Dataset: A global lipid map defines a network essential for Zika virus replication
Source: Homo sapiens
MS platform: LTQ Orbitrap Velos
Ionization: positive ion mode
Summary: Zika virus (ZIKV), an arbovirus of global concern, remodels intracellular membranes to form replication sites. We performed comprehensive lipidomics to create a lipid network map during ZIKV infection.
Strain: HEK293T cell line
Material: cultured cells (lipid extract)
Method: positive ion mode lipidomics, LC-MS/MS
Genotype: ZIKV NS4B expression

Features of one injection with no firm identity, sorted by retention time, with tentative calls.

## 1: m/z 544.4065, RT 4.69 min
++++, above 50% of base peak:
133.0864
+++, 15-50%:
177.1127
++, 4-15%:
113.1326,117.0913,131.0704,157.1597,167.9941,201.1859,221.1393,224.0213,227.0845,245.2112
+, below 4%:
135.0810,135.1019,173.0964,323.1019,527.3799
[M+NH4]+ of C26H54O10; best candidate, uncertain: CCCCCCCCOCCOCCOCCOCCOCCOCCOCCOCCOCCO. Likely class: Organooxygen compounds. Estimated probability 0.54.
Peak assignments: 245.2112: C14H29O3+; 221.1393: C10H21O5+; 201.1859: C12H25O2+; 177.1127: C8H17O4+; 157.1597: C10H21O+; 133.0864: C6H13O3+; 131.0704: C6H11O3+; 117.0913: C6H13O2+; 113.1326: C8H17+
Chance of each structure for C26H54O10 [M+NH4]+: CCCCCCCCOCCOCCOCCOCCOCCOCCOCCOCCOCCO 54%; CCCCC(CC)COCCOCCOCCOCCOCCOCCOCCOCCOCCO 6%; none of these 40%

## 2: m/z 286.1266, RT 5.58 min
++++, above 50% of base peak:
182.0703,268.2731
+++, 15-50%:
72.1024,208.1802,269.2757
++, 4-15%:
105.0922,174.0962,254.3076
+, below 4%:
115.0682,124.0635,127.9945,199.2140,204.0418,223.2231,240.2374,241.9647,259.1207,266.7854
The ion is C17H20NOS+. This scan alone may not settle the call. Some main peaks are unassigned, so the spectrum may be mixed.

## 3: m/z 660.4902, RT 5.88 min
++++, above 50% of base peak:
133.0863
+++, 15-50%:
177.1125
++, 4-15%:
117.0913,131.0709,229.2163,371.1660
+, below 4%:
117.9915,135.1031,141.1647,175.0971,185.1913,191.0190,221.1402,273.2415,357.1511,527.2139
Tentatively CCCCCCCCCCOCCOCCOCCOCCOCCOCCOCCOCCOCCOCCOCCO or a related isomer (C32H66O12, [M+NH4]+). Likely class: Organooxygen compounds. Estimated probability 0.66.
Peak assignments: 229.2163: C14H29O2+; 177.1125: C8H17O4+; 133.0863: C6H13O3+; 131.0709: C6H11O3+; 117.0913: C6H13O2+
Chance of each structure for C32H66O12 [M+NH4]+: CCCCCCCCCCOCCOCCOCCOCCOCCOCCOCCOCCOCCOCCOCCO 66%; CC(C)CCCCCCCOCCOCCOCCOCCOCCOCCOCCOCCOCCOCCOCCO 3%; none of these 31%

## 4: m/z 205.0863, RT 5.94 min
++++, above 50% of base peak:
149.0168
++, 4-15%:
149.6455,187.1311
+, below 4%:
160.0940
Best ion formula, uncertain: C12H13O3+. Some main peaks are unassigned, so the spectrum may be mixed.

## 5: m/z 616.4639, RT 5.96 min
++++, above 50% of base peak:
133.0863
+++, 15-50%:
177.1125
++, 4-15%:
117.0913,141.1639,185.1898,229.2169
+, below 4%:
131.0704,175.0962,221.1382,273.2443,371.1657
Tentatively CCCCCCCCCCOCCOCCOCCOCCOCCOCCOCCOCCOCCOCCO or a related isomer (C30H62O11, [M+NH4]+). Likely class: Organooxygen compounds. Estimated probability 0.59.
Peak assignments: 229.2169: C14H29O2+; 185.1898: C12H25O+; 177.1125: C8H17O4+; 141.1639: C10H21+; 133.0863: C6H13O3+; 117.0913: C6H13O2+
Chance of each structure for C30H62O11 [M+NH4]+: CCCCCCCCCCOCCOCCOCCOCCOCCOCCOCCOCCOCCOCCO 59%; none of these 41%

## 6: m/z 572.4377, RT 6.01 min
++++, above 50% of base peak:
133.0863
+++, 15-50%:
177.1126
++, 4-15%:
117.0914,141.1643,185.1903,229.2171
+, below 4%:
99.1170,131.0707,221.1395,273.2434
Tentatively CCCCCCCCCCOCCOCCOCCOCCOCCOCCOCCOCCOCCO or a related isomer (C28H58O10, [M+NH4]+). Likely class: Organooxygen compounds. Estimated probability 0.50.
Peak assignments: 229.2171: C14H29O2+; 185.1903: C12H25O+; 177.1126: C8H17O4+; 141.1643: C10H21+; 133.0863: C6H13O3+; 117.0914: C6H13O2+
Chance of each structure for C28H58O10 [M+NH4]+: CCCCCCCCCCOCCOCCOCCOCCOCCOCCOCCOCCOCCO 50%; CC(C)CCCCCCCOCCOCCOCCOCCOCCOCCOCCOCCOCCO 5%; none of these 45%

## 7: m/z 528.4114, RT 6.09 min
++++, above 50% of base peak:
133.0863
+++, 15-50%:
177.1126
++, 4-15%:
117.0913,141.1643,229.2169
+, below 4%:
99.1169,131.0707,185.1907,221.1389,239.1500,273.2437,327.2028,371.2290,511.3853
Tentatively CCCCCCCCCCOCCOCCOCCOCCOCCOCCOCCOCCO or a related isomer (C26H54O9, [M+NH4]+). Likely class: Organooxygen compounds. Estimated probability 0.53.
Peak assignments: 229.2169: C14H29O2+; 177.1126: C8H17O4+; 141.1643: C10H21+; 133.0863: C6H13O3+; 117.0913: C6H13O2+
Chance of each structure for C26H54O9 [M+NH4]+: CCCCCCCCCCOCCOCCOCCOCCOCCOCCOCCOCCO 53%; CC(C)CCCCCCCOCCOCCOCCOCCOCCOCCOCCOCCO 4%; none of these 43%

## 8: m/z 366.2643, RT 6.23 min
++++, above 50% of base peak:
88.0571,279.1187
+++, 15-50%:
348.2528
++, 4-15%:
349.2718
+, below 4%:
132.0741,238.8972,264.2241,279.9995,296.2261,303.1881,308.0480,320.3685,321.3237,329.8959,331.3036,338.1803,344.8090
Best ion formula, uncertain: C21H36NO4+. Some main peaks are unassigned, so the spectrum may be mixed.

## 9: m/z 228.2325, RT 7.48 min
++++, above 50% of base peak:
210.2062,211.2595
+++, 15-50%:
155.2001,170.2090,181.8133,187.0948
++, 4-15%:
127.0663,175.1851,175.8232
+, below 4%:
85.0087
Best ion formula, uncertain: C14H30NO+. This scan alone may not settle the call. Some main peaks are unassigned, so the spectrum may be mixed.

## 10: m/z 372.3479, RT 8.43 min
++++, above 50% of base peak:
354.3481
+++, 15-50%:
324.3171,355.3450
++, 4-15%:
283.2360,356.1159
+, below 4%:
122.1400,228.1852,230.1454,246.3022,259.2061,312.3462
The ion is C22H46NO3+. This scan alone may not settle the call. Some main peaks are unassigned, so the spectrum may be mixed.

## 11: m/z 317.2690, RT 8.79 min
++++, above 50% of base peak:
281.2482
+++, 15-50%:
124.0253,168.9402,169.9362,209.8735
Likely formula C18H36O4 ([M+H]+, ion C18H37O4+). Estimated probability 0.77.
Peak assignments: 281.2482: C18H33O2+
Chance of each structure for C18H36O4 [M+H]+: 9,10-Dihydroxystearic acid, CCCCCCCCC(O)C(O)CCCCCCCC(=O)O 32%; 9,12-dihydroxy stearic acid, CCCCCCC(O)CCC(O)CCCCCCCC(=O)O 4%; 12,13-dihydroxy stearic acid, CCCCCC(O)C(O)CCCCCCCCCCC(=O)O 3%; none of these 61%

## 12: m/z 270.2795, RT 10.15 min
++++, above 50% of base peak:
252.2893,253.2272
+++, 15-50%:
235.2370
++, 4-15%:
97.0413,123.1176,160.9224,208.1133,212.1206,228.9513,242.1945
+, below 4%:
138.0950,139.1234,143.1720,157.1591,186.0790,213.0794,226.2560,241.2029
Best ion formula, uncertain: C17H36NO+. Some main peaks are unassigned, so the spectrum may be mixed.

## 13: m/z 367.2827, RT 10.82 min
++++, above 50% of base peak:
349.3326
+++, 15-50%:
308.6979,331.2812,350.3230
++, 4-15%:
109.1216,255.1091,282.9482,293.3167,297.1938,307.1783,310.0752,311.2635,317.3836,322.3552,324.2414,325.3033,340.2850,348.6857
Best ion formula, uncertain: C20H40NaO4+. This ion alone may not settle the call. Some main peaks are unassigned, so the spectrum may be mixed.

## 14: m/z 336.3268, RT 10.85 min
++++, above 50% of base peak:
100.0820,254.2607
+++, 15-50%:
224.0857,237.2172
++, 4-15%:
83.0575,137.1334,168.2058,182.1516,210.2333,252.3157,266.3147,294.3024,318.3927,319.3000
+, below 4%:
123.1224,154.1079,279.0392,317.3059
Best ion formula, uncertain: C22H42NO+.

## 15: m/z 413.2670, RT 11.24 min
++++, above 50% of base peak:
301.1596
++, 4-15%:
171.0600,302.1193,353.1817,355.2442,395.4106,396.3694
Best ion formula, uncertain: C24H38NaO4+. This ion alone may not settle the call. Some main peaks are unassigned, so the spectrum may be mixed.

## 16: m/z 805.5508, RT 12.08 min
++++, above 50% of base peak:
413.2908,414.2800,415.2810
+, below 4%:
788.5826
Best ion formula, uncertain: C45H78N2O8P+.

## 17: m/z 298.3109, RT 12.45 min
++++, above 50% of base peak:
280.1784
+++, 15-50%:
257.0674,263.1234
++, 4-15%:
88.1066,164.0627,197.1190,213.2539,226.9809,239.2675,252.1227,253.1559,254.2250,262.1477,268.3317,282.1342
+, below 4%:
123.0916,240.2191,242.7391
Best ion formula, uncertain: C19H40NO+. Some main peaks are unassigned, so the spectrum may be mixed.

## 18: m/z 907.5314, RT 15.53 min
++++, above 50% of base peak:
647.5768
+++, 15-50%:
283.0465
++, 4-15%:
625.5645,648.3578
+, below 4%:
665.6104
Likely formula C47H81O13P ([M+Na]+, ion C47H81NaO13P+). Likely class: Glycerophospholipids. This scan alone may not settle the call. Estimated probability 0.90.
Peak assignments: 283.0465: C12H11O8+

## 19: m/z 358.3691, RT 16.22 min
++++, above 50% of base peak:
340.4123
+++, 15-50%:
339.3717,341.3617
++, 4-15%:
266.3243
Best ion formula, uncertain: C22H48NO2+.

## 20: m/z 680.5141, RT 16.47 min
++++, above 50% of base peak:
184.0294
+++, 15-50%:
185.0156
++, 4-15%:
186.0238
Candidate ion formulas, none certain: C36H76NO6P2+, score 0.67. Top candidate: [M+H]+ of C36H75NO6P2.

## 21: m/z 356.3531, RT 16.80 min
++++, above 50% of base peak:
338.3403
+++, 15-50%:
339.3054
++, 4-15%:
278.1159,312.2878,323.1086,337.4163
Best ion formula, uncertain: C22H46NO2+.

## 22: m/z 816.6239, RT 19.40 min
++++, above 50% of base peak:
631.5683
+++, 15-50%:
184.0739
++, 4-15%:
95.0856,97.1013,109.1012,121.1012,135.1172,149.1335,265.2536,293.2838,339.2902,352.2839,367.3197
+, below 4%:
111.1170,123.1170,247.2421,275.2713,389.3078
Fragments with one fitting formula: 149.1335 C11H17+, 135.1172 C10H15+, 121.1012 C9H13+, 109.1012 C8H13+, 97.1013 C7H13+, 95.0856 C7H11+.

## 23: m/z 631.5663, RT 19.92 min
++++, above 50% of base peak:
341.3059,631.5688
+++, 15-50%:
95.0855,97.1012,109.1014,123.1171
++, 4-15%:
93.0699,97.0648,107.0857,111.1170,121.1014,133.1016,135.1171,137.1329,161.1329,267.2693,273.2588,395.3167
Likely formula C41H76O5 ([M+H-H2O]+, ion C41H75O4+). Likely class: Glycerolipids. Estimated probability 0.91.
Peak assignments: 631.5688: precursor; 395.3167: C24H43O4+; 341.3059: C21H41O3+; 273.2588: C20H33+; 267.2693: C18H35O+; 161.1329: C12H17+; 137.1329: C10H17+; 135.1171: C10H15+; 133.1016: C10H13+; 123.1171: C9H15+; 121.1014: C9H13+; 111.1170: C8H15+; 109.1014: C8H13+; 107.0857: C8H11+; 97.1012: C7H13+; 97.0648: C6H9O+; 95.0855: C7H11+; 93.0699: C7H9+

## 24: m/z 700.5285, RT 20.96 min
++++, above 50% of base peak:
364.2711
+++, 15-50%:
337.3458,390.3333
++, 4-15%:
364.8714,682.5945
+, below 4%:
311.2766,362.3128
The ion is C39H75NO7P+. This scan alone may not settle the call.

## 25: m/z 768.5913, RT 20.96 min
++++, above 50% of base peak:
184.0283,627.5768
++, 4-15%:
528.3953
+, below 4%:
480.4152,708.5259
Best ion formula, uncertain: C44H83NO7P+. Likely class: Glycerophospholipids. Estimated probability 0.74.
Peak assignments: 184.0283: C8H9O3P+•
